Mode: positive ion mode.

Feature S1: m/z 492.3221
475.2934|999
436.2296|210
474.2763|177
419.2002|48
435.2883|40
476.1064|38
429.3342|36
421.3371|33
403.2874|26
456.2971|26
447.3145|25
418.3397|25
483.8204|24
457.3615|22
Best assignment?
Best ion formula, uncertain: C28H47NO4P+. Another ion of the same compound would help confirm this. Observed at 1112 s.

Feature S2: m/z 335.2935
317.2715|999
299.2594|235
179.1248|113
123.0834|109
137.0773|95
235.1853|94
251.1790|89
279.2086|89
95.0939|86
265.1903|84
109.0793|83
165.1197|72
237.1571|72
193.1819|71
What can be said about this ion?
Ion formula C22H39O2+; adduct and structure open. This scan alone may not settle the call. Much of the strong signal is not assigned to this ion. Observed at 1123 s.

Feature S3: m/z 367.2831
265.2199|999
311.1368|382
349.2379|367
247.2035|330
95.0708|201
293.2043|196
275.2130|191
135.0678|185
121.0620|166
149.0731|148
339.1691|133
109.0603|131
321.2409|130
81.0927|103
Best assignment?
Best ion formula, uncertain: C22H39O4+. This scan alone may not settle the call. Much of the strong signal is not assigned to this ion. Observed at 1124 s.

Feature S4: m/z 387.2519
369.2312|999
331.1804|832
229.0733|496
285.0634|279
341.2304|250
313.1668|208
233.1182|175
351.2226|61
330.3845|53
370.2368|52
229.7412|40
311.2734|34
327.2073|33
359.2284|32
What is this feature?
Best ion formula, uncertain: C24H35O4+. This scan alone may not settle the call. Much of the strong signal is not assigned to this ion. Observed at 1130 s.

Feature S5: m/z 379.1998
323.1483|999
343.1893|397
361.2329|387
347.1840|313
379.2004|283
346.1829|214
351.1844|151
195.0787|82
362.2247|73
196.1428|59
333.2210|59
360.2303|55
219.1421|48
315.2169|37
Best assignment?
Best ion formula, uncertain: C20H33ClNaO3+. Another ion of the same compound would help confirm this. Much of the strong signal is not assigned to this ion. Observed at 1140 s.

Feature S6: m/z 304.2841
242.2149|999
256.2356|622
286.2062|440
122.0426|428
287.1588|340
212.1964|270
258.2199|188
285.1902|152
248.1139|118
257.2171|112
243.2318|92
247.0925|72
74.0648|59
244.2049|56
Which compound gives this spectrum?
Best ion formula, uncertain: C17H38NO3+. This scan alone may not settle the call. Much of the strong signal is not assigned to this ion. Observed at 1140 s.

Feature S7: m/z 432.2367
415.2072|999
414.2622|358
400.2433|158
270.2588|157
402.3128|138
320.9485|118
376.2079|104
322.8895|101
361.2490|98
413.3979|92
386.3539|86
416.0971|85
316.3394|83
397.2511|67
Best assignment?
Best ion formula, uncertain: C24H34NO6+. This scan alone may not settle the call. Observed at 1149 s.

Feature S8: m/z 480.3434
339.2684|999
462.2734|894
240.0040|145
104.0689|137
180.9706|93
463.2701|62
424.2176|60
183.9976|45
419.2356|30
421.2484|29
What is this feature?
Ion formula C24H51NO6P+; adduct and structure open. This scan alone may not settle the call. Observed at 1150 s.

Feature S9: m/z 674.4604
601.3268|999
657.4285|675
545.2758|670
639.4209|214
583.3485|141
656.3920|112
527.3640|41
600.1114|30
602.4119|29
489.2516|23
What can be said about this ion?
Best ion formula, uncertain: C39H64NO8+. This scan alone may not settle the call. Much of the strong signal is not assigned to this ion. Observed at 1155 s.

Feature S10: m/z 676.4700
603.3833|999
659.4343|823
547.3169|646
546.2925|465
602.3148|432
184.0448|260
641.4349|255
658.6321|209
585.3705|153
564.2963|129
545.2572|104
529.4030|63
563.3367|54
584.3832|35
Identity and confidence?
Losses from the precursor: H2O + NH3 to 641.4349. Candidate ion formulas, none certain: C46H62NO3+ 0.27. Observed at 1161 s.

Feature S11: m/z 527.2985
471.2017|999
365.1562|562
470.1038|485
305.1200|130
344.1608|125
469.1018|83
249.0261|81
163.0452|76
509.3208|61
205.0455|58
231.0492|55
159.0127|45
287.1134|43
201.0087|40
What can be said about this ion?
Best ion formula, uncertain: C31H43O7+. This scan alone may not settle the call. Much of the strong signal is not assigned to this ion. Observed at 1162 s.

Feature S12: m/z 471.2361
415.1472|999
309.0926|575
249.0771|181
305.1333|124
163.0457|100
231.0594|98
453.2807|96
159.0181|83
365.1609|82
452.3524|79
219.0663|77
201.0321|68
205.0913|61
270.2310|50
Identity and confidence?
Ion formula C27H35O7+; adduct and structure open. This scan alone may not settle the call. Much of the strong signal is not assigned to this ion. Observed at 1166 s.

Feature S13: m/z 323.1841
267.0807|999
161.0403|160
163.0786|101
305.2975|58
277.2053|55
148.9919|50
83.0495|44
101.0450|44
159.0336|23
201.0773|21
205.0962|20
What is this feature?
Best ion formula, uncertain: C18H27O5+. This scan alone may not settle the call. Much of the strong signal is not assigned to this ion. Observed at 1167 s.

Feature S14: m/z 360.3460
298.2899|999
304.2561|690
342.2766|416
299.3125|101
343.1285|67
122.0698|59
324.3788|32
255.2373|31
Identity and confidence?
Best ion formula, uncertain: C21H46NO3+. Observed at 1168 s.

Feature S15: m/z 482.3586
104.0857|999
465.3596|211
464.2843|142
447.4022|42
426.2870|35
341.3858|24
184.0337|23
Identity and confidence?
Ion formula C24H53NO6P+; adduct and structure open. This scan alone may not settle the call. Much of the strong signal is not assigned to this ion. Observed at 1177 s.

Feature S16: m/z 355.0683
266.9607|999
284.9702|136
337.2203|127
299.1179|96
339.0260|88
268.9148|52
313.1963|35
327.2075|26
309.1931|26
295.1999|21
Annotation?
Likely inorganic or metal-containing ion. This scan alone may not settle the call. (p = 0.78). Observed at 1181 s.

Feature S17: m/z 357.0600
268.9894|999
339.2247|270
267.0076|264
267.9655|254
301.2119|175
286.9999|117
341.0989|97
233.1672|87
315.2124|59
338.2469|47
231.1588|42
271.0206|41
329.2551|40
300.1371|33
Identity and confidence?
Likely inorganic or metal-containing ion. This scan alone may not settle the call. (p = 0.63). Observed at 1182 s.

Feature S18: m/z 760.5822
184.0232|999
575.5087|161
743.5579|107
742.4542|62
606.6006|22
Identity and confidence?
Best ion formula, uncertain: C42H83NO8P+. Likely class: Glycerophospholipids. (p = 0.87). Observed at 1183 s.
Peak formulas, by exact mass: m/z 743.5579 C42H80O8P+ (NH3 lost); m/z 184.0232 C7H6NO5+

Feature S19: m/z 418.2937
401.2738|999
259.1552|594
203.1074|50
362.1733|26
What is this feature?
Best ion formula, uncertain: C25H40NO4+. Much of the strong signal is not assigned to this ion. Observed at 1187 s.

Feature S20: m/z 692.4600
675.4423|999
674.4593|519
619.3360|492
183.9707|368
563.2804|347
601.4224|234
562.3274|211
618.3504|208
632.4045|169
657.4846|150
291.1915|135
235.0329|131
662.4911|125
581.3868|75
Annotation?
Best ion formula, uncertain: C41H62N3O6+. This scan alone may not settle the call. Observed at 1188 s.

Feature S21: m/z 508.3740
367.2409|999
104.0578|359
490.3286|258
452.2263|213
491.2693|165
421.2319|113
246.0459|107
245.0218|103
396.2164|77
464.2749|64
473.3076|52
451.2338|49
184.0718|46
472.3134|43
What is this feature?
Best ion formula, uncertain: C26H55NO6P+. Much of the strong signal is not assigned to this ion. Observed at 1193 s.

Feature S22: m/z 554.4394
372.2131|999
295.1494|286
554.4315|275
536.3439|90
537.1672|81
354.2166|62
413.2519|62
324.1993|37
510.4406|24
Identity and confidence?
Ion formula C32H60NO6+; adduct and structure open. This scan alone may not settle the call. Much of the strong signal is not assigned to this ion. Observed at 1195 s.

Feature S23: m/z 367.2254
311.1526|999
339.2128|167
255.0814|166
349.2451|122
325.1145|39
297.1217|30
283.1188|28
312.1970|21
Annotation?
Best ion formula, uncertain: C24H31O3+. Another ion of the same compound would help confirm this. Much of the strong signal is not assigned to this ion. Observed at 1196 s.

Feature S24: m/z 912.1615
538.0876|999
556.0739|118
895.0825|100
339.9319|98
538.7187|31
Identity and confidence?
[M+H]+ of C27H44N7O20P3S; best candidate, uncertain: 3-Hydroxy-3-methylglutaryl-CoA, CC(O)(CC(=O)O)CC(=O)SCCNC(=O)CCNC(=O)C(O)C(C)(C)COP(=O)(O)OP(=O)(O)OCC1OC(n2cnc3c(N)ncnc32)C(O)C1OP(=O)(O)O. Likely class: Fatty Acyls. (p = 0.61). Observed at 1200 s.
Candidates for C27H44N7O20P3S [M+H]+, with the chance of each: 3-Hydroxy-3-methylglutaryl-CoA, CC(O)(CC(=O)O)CC(=O)SCCNC(=O)CCNC(=O)C(O)C(C)(C)COP(=O)(O)OP(=O)(O)OCC1OC(n2cnc3c(N)ncnc32)C(O)C1OP(=O)(O)O (0.61); 3-Hydroxyadipyl-CoA, CC(C)(COP(=O)(O)OP(=O)(O)OCC1OC(n2cnc3c(N)ncnc32)C(O)C1OP(=O)(O)O)C(O)C(=O)NCCC(=O)NCCSC(=O)CC(O)CCC(=O)O (0.07); 2-hydroxyadipoyl-CoA, CC(C)(COP(=O)(O)OP(=O)(O)OCC1OC(n2cnc3c(N)ncnc32)C(O)C1OP(=O)(O)O)C(O)C(=O)NCCC(=O)NCCSC(=O)C(O)CCCC(=O)O (0.03); not listed (0.29)

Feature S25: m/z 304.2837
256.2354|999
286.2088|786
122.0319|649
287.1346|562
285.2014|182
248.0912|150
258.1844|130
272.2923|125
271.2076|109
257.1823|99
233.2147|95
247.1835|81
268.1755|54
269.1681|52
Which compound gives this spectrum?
Best ion formula, uncertain: C17H38NO3+. This scan alone may not settle the call. Much of the strong signal is not assigned to this ion. Observed at 1202 s.

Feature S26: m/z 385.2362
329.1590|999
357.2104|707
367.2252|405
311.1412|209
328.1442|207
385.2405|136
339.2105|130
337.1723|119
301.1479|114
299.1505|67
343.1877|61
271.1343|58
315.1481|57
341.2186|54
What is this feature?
Best ion formula, uncertain: C24H33O4+. This scan alone may not settle the call. Much of the strong signal is not assigned to this ion. Observed at 1204 s.

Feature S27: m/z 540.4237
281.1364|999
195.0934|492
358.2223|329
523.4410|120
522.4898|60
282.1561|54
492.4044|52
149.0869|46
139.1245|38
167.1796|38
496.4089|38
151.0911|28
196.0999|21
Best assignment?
Best ion formula, uncertain: C31H58NO6+. (p = 0.81). Observed at 1211 s.
Peak formulas, by exact mass: m/z 492.4044 C30H54NO4+ (CH4O2 lost); m/z 358.2223 C18H32NO6+ (C13H26 lost); m/z 281.1364 C15H21O5+

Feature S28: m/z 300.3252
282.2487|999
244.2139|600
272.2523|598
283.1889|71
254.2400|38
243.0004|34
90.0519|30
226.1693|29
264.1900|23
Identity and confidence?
Ion formula C19H42NO+; adduct and structure open. This scan alone may not settle the call. Much of the strong signal is not assigned to this ion. Observed at 1213 s.

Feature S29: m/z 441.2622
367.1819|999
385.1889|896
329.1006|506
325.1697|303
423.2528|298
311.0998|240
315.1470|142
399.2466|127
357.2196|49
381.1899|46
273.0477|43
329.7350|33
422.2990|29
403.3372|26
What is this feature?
Ion formula C27H37O5+; adduct and structure open. This scan alone may not settle the call. Much of the strong signal is not assigned to this ion. Observed at 1224 s.

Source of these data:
Source: Homo sapiens
Mass spectrometer: LTQ Orbitrap Velos
Study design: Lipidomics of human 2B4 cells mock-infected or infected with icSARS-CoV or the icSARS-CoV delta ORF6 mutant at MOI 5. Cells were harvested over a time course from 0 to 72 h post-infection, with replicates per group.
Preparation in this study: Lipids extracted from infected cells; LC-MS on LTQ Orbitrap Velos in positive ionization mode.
Strain: 2B4
Time: 36 h post-infection
Dose: MOI 5
Material: cells
Treatment: icSARS-CoV infection
Method: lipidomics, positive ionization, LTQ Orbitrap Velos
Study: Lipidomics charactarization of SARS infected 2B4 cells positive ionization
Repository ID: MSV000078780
